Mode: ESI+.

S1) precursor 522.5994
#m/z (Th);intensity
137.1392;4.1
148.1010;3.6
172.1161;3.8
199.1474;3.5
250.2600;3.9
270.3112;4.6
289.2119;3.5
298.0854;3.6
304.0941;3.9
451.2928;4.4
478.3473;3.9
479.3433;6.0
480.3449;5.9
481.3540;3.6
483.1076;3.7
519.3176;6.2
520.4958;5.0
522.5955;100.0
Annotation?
Tentative composition C36H76N+. This scan alone may not settle the call. RT 12.7 min.

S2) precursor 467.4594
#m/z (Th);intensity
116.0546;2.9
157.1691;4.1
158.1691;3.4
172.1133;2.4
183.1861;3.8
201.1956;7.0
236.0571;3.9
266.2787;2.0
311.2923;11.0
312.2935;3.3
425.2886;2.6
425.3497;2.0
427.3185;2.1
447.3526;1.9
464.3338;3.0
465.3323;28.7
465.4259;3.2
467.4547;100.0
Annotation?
By mass alone: 157.1691 C9H21N2+. No confident formula. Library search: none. RT 12.7 min.

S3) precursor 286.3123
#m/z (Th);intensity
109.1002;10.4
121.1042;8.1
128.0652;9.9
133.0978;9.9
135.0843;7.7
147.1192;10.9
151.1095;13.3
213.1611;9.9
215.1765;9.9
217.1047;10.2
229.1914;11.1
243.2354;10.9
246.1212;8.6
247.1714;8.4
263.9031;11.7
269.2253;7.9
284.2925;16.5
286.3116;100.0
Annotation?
Tentative composition C18H40NO+. This scan alone may not settle the call. RT 12.8 min.

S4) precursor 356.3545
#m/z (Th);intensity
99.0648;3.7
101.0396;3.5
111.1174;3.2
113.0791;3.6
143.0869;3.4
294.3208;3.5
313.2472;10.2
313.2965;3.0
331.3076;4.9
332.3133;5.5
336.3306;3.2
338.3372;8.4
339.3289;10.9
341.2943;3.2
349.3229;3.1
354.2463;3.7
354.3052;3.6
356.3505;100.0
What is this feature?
Tentative composition C22H46NO2+. RT 12.8 min.

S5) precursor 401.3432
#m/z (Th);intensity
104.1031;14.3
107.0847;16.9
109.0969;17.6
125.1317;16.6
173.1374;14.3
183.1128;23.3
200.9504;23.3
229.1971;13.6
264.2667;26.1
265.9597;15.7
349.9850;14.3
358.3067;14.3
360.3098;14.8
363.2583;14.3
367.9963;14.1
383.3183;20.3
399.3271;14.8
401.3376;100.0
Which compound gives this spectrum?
Tentative composition C27H45O2+. This scan alone may not settle the call. Some main peaks are unassigned, so the spectrum may be mixed. RT 13.0 min.

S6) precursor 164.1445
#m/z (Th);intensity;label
104.0482;4.6;
121.0880;5.7;
122.0981;5.3;
130.9526;5.1;
133.0861;6.5;
134.0952;38.1;C9H12N+ (loss of C2H6)
135.0540;4.5;
135.1029;47.5;
136.1084;7.2;
146.0972;7.1;
147.0537;4.1;
147.0862;7.4;
148.1074;10.0;
149.1172;9.7;
162.1094;4.6;
162.1306;4.9;
164.1422;100.0;C11H18N+ (precursor)
What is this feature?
Ion C11H18N+, likely [M+H]+ of C11H17N; structure open. This scan alone may not settle the call. Estimated probability 0.91. RT 13.0 min.

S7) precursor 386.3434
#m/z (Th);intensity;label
103.0514;3.5;
105.0691;33.4;C8H9+
122.0947;6.6;C8H12N+
132.0915;3.0;
148.0691;4.1;
170.0143;3.1;
218.1495;3.2;
262.1468;3.2;
265.2493;3.4;C18H33O+
274.2079;3.2;
310.3021;4.4;
311.3091;6.2;
347.2908;3.3;
348.3295;6.8;
365.3059;4.8;
367.2980;4.2;
384.2210;3.7;
386.3387;100.0;C26H44NO+ (precursor)
What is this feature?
Ion C26H44NO+, likely [M+H]+ of C26H43NO; structure open. Class: Fatty Acyls. Estimated probability 0.75. RT 13.0 min.

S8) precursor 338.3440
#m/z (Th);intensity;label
102.0910;1.5;
256.2610;54.2;C16H34NO+ (loss of C6H10)
257.2658;7.0;
258.2711;1.2;
338.3397;100.0;C22H44NO+ (precursor)
What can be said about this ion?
Likely N-cyclohexylhexadecanamide, CCCCCCCCCCCCCCCC(=O)NC1CCCCC1 or a close isomer (C22H43NO, [M+H]+). Class: Fatty Acyls. Estimated probability 0.74. RT 13.1 min.
Possible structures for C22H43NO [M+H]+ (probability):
- N-cyclohexylhexadecanamide, CCCCCCCCCCCCCCCC(=O)NC1CCCCC1, p=0.74
- something else, p=0.26

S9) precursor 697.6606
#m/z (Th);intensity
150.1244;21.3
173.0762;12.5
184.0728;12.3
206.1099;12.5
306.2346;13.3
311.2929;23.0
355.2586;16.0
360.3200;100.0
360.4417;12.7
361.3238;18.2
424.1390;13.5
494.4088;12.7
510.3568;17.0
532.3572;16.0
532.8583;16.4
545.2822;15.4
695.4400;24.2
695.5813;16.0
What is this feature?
Composition C44H86N2NaO2+; not identified further. This ion alone may not settle the call. Some main peaks are unassigned, so the spectrum may be mixed. RT 13.1 min.

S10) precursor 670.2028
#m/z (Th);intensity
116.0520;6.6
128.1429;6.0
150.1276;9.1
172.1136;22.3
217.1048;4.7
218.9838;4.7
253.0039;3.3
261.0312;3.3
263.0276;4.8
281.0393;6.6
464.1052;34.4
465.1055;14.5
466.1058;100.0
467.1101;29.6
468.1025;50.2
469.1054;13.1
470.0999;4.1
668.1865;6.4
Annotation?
By mass alone: 128.1429 C8H18N+. Ranked ion formulas (unconfirmed): C26H40NO17S+ 0.32; C29H36NO17+ 0.30. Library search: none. RT 13.1 min.

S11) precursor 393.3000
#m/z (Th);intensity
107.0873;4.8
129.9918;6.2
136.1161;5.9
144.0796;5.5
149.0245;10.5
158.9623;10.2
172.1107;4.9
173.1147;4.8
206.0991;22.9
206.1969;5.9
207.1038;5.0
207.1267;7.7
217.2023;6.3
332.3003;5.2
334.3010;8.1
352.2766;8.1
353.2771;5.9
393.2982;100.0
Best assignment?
Tentative composition C22H42NaO4+. This scan alone may not settle the call. RT 13.2 min.

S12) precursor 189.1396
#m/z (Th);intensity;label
131.0627;9.8;
134.0971;40.8;C9H12N+ (loss of C3H5N)
135.1013;8.0;
149.1204;46.8;
150.1234;10.2;
158.1028;9.6;
160.1111;11.7;C11H14N+ (loss of CH3N)
160.1287;10.4;
162.1345;12.2;
174.1223;11.7;
175.1447;10.4;
176.1404;12.6;
189.1388;100.0;C12H17N2+ (precursor)
Which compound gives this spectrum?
Composition C12H17N2+; not identified further. This scan alone may not settle the call. Estimated probability 0.97. RT 13.2 min.

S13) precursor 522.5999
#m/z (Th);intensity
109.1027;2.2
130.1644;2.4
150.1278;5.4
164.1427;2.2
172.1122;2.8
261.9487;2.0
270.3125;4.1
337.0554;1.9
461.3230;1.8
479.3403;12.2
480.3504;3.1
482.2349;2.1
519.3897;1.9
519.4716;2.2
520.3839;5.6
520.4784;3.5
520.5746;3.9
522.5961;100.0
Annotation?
Tentative composition C36H76N+. This scan alone may not settle the call. RT 13.3 min.

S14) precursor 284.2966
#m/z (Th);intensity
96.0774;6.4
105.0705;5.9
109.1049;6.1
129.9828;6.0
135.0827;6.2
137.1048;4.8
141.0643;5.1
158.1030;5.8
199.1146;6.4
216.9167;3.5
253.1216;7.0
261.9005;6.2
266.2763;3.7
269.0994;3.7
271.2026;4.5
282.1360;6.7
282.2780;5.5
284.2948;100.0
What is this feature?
Tentative composition C18H38NO+. This scan alone may not settle the call. RT 13.3 min.

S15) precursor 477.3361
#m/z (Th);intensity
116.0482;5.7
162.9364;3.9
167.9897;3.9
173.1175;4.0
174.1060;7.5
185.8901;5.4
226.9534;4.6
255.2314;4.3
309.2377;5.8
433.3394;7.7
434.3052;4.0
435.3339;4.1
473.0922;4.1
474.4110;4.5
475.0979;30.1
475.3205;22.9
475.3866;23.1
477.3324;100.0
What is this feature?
No confident formula. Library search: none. RT 13.4 min.

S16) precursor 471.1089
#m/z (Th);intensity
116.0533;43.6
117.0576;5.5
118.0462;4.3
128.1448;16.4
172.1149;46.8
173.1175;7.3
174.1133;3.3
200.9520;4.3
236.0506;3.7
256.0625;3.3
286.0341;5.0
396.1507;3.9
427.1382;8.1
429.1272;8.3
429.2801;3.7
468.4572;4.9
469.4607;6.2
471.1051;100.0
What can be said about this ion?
By mass alone: 128.1448 C8H18N+. Ranked ion formulas (unconfirmed): C19H23N2O10S+ 0.25. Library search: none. RT 13.4 min.

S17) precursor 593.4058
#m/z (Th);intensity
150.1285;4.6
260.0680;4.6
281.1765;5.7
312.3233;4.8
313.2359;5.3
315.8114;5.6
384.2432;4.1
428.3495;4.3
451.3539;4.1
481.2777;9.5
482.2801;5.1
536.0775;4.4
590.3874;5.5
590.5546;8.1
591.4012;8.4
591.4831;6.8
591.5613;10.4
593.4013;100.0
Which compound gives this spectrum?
Tentative composition C32H58NaO8+. RT 13.5 min.

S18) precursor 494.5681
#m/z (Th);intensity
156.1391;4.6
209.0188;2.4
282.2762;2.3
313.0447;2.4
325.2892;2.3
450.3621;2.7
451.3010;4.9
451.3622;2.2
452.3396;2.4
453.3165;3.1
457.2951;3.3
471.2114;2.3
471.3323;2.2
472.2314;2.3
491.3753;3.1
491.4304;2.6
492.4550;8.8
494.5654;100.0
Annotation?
No confident formula. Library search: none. RT 13.5 min.

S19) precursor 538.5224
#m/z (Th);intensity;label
150.1276;5.4;C10H16N+
254.2463;4.9;C16H32NO+
282.2781;100.0;C18H36NO+
283.2822;24.2;
284.2862;6.2;
300.2883;47.8;C18H38NO2+
310.3162;6.3;
328.3203;3.3;
349.1456;4.0;
469.3943;3.5;
495.3329;3.3;
501.3559;4.2;
535.3265;16.3;
536.3320;19.0;
536.4107;4.8;
536.5135;3.5;
536.5810;23.4;
538.5285;15.0;
Which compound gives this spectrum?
A weak lead: Cer 34:1;O2, C34H67NO3, [M+H]+. Estimated probability 0.55. RT 13.5 min.

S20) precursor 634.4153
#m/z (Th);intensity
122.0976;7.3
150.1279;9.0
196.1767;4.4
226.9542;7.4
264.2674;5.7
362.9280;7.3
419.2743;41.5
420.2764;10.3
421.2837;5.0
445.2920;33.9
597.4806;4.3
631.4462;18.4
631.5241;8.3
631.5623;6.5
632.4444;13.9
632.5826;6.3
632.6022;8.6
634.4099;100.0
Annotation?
By mass alone: 122.0976 C8H12N+. No confident formula. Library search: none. RT 13.5 min.

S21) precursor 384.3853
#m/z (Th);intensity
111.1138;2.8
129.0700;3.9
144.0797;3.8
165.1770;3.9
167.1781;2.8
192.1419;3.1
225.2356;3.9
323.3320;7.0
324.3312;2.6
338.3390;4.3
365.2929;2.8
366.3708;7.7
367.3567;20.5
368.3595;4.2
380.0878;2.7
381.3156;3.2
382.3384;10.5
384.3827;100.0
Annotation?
Ion C24H50NO2+, likely [M+H]+ of C24H49NO2; structure open. RT 13.5 min.

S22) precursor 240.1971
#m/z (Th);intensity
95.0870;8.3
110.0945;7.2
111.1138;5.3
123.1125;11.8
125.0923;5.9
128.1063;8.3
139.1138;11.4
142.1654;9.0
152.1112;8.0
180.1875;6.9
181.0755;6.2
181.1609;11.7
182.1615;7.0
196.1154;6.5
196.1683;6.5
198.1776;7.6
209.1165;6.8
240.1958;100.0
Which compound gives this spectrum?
Tentative composition C14H26NO2+. This scan alone may not settle the call. RT 13.5 min.

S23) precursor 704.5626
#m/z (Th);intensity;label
121.1004;12.2;C9H13+
136.1093;25.1;
150.1257;32.6;C10H16N+
184.0753;12.9;C12H10NO+
226.9531;18.6;
465.3376;14.5;C24H50O6P+
495.2672;30.1;
498.9099;16.7;
551.3321;13.4;
563.5394;100.0;C37H71O3+
564.5400;34.7;
565.5479;12.3;
587.4410;12.0;C33H64O6P+
663.4574;14.5;
701.4061;22.8;
701.6903;13.1;
702.4119;16.4;
704.5571;54.8;C39H79NO7P+ (precursor)
Identity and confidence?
Tentative composition C39H79NO7P+. Class: Glycerophospholipids. Estimated probability 0.65. RT 13.6 min.

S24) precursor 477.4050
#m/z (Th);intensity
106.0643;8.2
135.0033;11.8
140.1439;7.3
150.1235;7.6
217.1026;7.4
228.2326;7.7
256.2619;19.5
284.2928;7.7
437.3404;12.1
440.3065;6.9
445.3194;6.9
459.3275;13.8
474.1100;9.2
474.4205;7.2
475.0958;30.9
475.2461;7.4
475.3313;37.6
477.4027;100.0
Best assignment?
By mass alone: 140.1439 C9H18N+. No confident formula. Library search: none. RT 13.6 min.

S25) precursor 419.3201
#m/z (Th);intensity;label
121.0289;6.8;C7H5O2+
127.1463;8.3;C9H19+
133.1030;4.2;
135.1150;4.9;C10H15+
149.0233;100.0;C8H5O3+
150.0275;13.5;
158.9699;4.3;
167.0359;16.1;
173.1315;4.5;C13H17+
197.1276;4.8;
209.1344;7.9;C16H17+
227.1409;6.0;C16H19O+
228.1422;6.8;
269.1939;6.1;
293.1767;7.4;C17H25O4+
403.3391;5.8;
404.3683;4.2;
417.3167;9.0;
Identity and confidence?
Tentative composition C26H43O4+. Class: Benzene and substituted derivatives. Estimated probability 0.60. RT 13.6 min.

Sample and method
Source given for the study: mixed oral bacterial isolates
Acquired on: maXis
Material: biofilm extract
Title: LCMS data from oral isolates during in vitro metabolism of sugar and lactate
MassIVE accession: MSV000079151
